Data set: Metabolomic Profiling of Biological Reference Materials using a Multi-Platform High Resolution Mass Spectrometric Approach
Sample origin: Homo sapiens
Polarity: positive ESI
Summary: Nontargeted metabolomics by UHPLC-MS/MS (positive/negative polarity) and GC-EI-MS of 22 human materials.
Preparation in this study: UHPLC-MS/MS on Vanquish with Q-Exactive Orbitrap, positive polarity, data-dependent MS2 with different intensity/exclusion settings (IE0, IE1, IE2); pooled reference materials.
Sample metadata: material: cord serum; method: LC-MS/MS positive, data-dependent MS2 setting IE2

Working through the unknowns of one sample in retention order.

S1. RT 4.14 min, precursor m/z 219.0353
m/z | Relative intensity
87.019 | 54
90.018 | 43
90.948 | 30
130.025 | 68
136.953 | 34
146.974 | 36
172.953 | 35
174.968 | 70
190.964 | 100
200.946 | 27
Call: Reads as inorganic or metal-containing ion.

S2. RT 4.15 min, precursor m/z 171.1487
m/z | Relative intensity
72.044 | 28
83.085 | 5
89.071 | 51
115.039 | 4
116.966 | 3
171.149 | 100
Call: Fragments: 89.071 C3H9N2O+, 83.085 C6H11+, 72.044 C3H6NO+. Likely formula C9H18N2O ([M+H]+, ion C9H19N2O+).
Chance of each structure for C9H18N2O [M+H]+: 3-Cyclohexyl-1,1-dimethylurea, CN(C)C(=O)NC1CCCCC1, p=0.28 | other, p=0.72

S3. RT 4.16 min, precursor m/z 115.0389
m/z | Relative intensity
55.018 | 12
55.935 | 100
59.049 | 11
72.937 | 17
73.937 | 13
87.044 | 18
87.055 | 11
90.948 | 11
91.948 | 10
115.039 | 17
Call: Ion formula C5H7O3+; adduct and structure open. This scan alone may not settle the call. Much of the strong signal is not assigned to this ion.

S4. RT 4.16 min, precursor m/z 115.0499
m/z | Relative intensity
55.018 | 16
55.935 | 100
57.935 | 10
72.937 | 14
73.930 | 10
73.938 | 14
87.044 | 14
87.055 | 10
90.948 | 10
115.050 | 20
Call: Peaks explained: 87.055 C3H7N2O+, 55.018 C3H3O+. Likely formula C4H6N2O2 ([M+H]+, ion C4H7N2O2+). Much of the strong signal is not assigned to this ion.

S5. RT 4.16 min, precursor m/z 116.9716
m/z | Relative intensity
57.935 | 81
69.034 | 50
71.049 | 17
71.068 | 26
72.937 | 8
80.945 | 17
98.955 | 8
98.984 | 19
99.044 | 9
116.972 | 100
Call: Reads as inorganic or metal-containing ion. This scan alone may not settle the call.

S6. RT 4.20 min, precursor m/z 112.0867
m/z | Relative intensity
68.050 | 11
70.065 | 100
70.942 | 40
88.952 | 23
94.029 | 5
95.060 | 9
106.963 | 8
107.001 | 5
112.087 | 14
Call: Main product ions: 95.060 C5H7N2+, 70.065 C4H8N+, 68.050 C4H6N+. Likely formula C5H9N3 ([M+H]+, ion C5H10N3+).
Chance of each structure for C5H9N3 [M+H]+: 2,5-dihydropyrrole-1-carboximidamide, N=C(N)N1CC=CC1, p=0.23 | pyrrolidin-2-ylcyanamide, N#CNC1CCCN1, p=0.23 | other, p=0.54

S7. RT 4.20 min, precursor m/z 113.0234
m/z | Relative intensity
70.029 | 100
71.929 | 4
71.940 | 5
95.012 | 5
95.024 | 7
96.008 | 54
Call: Best ion formula, uncertain: C5H5O3+.

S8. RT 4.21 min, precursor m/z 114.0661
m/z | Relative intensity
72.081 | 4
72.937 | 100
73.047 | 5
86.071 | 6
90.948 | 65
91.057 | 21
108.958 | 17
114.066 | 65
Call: Ion formula C4H8N3O+; adduct and structure open. This scan alone may not settle the call. Much of the strong signal is not assigned to this ion.
